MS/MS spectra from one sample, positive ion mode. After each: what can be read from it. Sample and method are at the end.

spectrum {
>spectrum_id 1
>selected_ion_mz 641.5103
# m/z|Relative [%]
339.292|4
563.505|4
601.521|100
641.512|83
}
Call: Best ion formula, uncertain: C39H70NaO5+. RT 7.7 min.

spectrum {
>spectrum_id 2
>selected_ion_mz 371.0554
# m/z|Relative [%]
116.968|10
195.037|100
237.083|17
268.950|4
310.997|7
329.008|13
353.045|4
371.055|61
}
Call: Likely metal adduct ion. A better scan would help confirm this. (p = 0.76). RT 7.5 min.

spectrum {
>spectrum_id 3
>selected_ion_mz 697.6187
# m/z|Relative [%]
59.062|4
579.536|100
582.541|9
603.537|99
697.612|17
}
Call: Likely inorganic or metal-containing ion. (p = 0.65). RT 7.0 min.

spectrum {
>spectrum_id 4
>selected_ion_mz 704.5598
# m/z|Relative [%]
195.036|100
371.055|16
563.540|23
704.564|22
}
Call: Best ion formula, uncertain: C39H79NO7P+. Class: Glycerophospholipids. (p = 0.72). RT 7.2 min.
Fragment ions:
- 563.540 = C37H71O3+
- 704.564 = C39H79NO7P+ (precursor)

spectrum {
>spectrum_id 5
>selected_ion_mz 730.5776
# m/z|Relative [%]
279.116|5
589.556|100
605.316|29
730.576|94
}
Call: Best ion formula, uncertain: C41H81NO7P+. (p = 0.87). RT 7.4 min.
Fragment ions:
- 279.116 = C15H20O3P+
- 589.556 = C39H73O3+
- 730.576 = C41H81NO7P+ (precursor)

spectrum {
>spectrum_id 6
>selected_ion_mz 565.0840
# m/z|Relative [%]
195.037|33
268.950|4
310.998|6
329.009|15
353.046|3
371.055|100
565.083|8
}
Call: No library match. Ranked ion formulas (unconfirmed): C16H27N2O16P2+ 0.39. RT 7.5 min.

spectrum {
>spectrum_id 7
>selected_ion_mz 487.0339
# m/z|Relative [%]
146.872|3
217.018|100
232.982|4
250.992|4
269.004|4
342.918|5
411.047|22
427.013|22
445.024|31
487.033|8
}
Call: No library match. No confident formula. Mass differences fit C2H2O to 445.024, C2H4O2 to 427.013. RT 7.5 min.

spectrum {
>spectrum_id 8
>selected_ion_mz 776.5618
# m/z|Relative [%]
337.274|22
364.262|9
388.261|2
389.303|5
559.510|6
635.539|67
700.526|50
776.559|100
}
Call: Best ion formula, uncertain: C45H79NO7P+. (p = 0.89). RT 6.7 min.
Fragment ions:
- 337.274 = C21H37O3+
- 364.262 = C18H39NO4P+
- 559.510 = C37H67O3+
- 700.526 = C39H75NO7P+
- 776.559 = C45H79NO7P+ (precursor)

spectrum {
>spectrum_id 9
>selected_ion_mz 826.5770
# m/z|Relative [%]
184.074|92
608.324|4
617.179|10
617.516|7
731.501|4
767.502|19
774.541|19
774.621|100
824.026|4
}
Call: Best ion formula, uncertain: C49H81NO7P+. (p = 0.60). RT 7.3 min.
Fragment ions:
- 184.074 = C5H15NO4P+
- 731.501 = C43H72O7P+
- 767.502 = C46H72O7P+
- 774.541 = C49H75O5P+•

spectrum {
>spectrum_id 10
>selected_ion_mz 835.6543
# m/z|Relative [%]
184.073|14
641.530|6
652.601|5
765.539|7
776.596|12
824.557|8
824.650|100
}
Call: Best ion formula, uncertain: C45H92N2O9P+. RT 7.6 min.

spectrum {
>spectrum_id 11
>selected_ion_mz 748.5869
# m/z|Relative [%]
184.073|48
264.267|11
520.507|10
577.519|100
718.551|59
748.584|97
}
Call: A weak lead: PC 33:0, C41H83NO8P, [M]+. (p = 0.59). RT 6.8 min.
Fragment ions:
- 577.519 = C37H69O4+
- 748.584 = C41H83NO8P+ (precursor)

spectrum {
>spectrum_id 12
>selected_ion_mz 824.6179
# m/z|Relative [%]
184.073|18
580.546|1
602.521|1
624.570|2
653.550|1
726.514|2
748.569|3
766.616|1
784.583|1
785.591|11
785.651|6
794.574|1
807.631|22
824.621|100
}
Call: Best ion formula, uncertain: C47H87NO8P+. RT 7.2 min.

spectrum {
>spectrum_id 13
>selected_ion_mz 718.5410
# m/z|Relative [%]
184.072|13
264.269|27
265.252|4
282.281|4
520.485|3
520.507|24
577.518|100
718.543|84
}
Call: Best ion formula, uncertain: C39H77NO8P+. (p = 0.81). RT 6.8 min.
Fragment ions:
- 264.269 = C18H34N+
- 282.281 = C18H36NO+
- 577.518 = C37H69O4+
- 718.543 = C39H77NO8P+ (precursor)

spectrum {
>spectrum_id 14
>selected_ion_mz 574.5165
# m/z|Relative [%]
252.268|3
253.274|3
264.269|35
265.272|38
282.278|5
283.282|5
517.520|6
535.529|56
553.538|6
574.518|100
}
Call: Ion formula C35H69NNaO3+; adduct and structure open. A better scan would help confirm this. RT 7.1 min.

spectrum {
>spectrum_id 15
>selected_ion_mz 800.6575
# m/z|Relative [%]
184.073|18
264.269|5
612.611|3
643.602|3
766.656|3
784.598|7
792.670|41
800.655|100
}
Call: Best ion formula, uncertain: C46H91NO7P+. RT 7.9 min.

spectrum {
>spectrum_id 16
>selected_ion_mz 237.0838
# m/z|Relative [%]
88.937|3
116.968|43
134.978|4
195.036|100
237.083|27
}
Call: Reads as calcium adduct ion (CaC8H21O3S+). (p = 0.93). RT 7.0 min.

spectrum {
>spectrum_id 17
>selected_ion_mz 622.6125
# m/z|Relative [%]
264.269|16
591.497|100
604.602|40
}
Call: Ion formula C40H80NO3+; adduct and structure open. Much of the strong signal is not assigned to this ion. RT 7.9 min.

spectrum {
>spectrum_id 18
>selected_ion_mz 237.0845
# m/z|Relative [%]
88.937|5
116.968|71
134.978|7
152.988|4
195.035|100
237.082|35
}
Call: Reads as calcium adduct ion (CaC8H21O3S+). (p = 0.93). RT 8.0 min.

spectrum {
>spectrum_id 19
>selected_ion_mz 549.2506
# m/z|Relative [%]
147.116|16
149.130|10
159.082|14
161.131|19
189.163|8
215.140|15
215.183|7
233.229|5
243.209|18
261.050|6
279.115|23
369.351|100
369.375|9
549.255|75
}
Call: Best ion formula, uncertain: C29H43O6P2+. A better scan would help confirm this. RT 7.3 min.

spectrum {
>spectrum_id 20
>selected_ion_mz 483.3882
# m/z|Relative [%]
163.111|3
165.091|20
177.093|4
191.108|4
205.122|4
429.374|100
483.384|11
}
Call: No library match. Ranked ion formulas (unconfirmed): C29H55O3S+ 0.75. The first would be C29H54O3S as [M+H]+. Assuming C29H55O3S+: fragments: 429.374 C29H49O2+, 205.122 C13H17O2+, 165.091 C10H13O2+. RT 7.6 min.

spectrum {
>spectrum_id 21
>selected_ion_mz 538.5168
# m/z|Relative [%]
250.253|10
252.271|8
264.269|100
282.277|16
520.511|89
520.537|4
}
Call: A weak lead: Cer 34:1;O2, C34H67NO3, [M+H]+. (p = 0.66). RT 6.8 min.
Fragment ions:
- 250.253 = C17H32N+
- 252.271 = C17H34N+
- 264.269 = C18H34N+
- 520.511 = C34H66NO2+

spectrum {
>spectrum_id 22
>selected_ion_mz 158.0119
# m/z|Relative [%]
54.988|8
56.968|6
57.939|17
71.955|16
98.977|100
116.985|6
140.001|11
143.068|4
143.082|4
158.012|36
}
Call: Likely inorganic or metal-containing ion. (p = 0.80). RT 7.8 min.

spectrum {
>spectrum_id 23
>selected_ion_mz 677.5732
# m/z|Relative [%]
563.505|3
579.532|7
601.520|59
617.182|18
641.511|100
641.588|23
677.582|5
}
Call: Likely inorganic or metal-containing ion. (p = 0.65). RT 7.7 min.

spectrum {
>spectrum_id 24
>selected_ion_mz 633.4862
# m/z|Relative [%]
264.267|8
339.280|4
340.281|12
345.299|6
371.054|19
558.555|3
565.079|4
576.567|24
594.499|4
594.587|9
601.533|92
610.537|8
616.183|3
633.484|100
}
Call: Ion formula C37H70KO5+; adduct and structure open. Another ion of the same compound would help confirm this. Much of the strong signal is not assigned to this ion. RT 8.0 min.

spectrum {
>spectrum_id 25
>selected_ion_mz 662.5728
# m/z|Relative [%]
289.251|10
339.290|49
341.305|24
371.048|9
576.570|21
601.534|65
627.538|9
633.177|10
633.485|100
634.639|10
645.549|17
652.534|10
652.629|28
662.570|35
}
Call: Best ion formula, uncertain: C41H76NO5+. Much of the strong signal is not assigned to this ion. RT 8.0 min.

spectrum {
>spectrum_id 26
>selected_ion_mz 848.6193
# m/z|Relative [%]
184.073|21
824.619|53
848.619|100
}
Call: Best ion formula, uncertain: C49H87NO8P+. RT 7.0 min.

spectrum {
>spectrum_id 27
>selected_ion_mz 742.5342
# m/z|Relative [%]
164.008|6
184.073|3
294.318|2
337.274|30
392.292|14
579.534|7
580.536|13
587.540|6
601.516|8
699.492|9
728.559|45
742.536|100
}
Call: Best ion formula, uncertain: C39H78NNaO8P+. Another ion of the same compound would help confirm this. (p = 0.61). RT 7.3 min.
Fragment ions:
- 164.008 = C2H8NNaO4P+
- 587.540 = C37H72NaO3+
- 601.516 = C37H70NaO4+
- 742.536 = C39H78NNaO8P+ (precursor)

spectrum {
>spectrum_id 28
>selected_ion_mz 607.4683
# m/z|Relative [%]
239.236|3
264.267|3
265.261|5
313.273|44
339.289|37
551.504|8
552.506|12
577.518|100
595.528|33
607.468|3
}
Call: Best ion formula, uncertain: C35H68KO5+. Another ion of the same compound would help confirm this. Much of the strong signal is not assigned to this ion. RT 7.9 min.

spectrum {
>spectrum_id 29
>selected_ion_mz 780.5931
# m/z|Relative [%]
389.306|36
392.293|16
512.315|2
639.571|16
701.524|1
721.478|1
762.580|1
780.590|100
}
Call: A weak lead: PE O-40:5, C45H82NO7P, [M+H]+. (p = 0.52). RT 7.6 min.
Fragment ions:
- 389.306 = C25H41O3+
- 392.293 = C20H43NO4P+
- 512.315 = C27H47NO6P+
- 639.571 = C43H75O3+
- 780.590 = C45H83NO7P+ (precursor)

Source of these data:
Source: Mus musculus
Sample: material: plasma; treatment: control diet (maternal); method: QTOF positive mode; time: 10.4 months of age
Data set: Metabolomics Workbench ST000779 - GNPS - Lipidomics pilot project for mice exposure to bisphenol A and high fat diets
Keywords: Metabolomics Workbench, ST000779, MS analysis
MassIVE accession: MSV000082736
